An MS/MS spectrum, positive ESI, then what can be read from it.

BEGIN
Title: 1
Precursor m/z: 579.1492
579.1483  44 (C30H27O12+ precursor)
428.1062  34
427.0999  71
409.0921  34 (C22H17O8+ (loss of C8H10O4))
381.1036  27
366.1271  37
337.1043  52
301.0645  27
291.0846  44 (C15H15O6+)
289.0700  100 (C15H13O6+)
275.0561  36 (C14H11O6+)
259.0642  32 (C7H15O10+)
247.0623  25 (C13H11O5+)
127.0324  30
END
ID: Tentative composition C30H27O12+. Elutes at 122 s.
Structure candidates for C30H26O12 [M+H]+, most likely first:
Oc1ccc(C2Oc3c(c(O)cc(O)c3-c3c(O)cc(O)c4c3OC(c3ccc(O)c(O)c3)C(O)C4)CC2O)cc1O, p=0.13
Oc1ccc(C2Oc3cc(O)c(-c4c(O)cc5c(c4O)CC(O)C(c4ccc(O)c(O)c4)O5)c(O)c3CC2O)cc1O, p=0.05
Oc1ccc(C2Oc3cc(O)c(-c4c(O)cc(O)c5c4OC(c4ccc(O)c(O)c4)C(O)C5)c(O)c3CC2O)cc1O, p=0.05
none of these, p=0.77

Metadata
Organism: Homo sapiens
MS platform: maXis
Sample metadata: method: reverse phase C18, positive ESI, maXis II; material: skin swab; treatment: decomposition of donor body outdoors; clinical group: deceased; extract: 80% methanol
Data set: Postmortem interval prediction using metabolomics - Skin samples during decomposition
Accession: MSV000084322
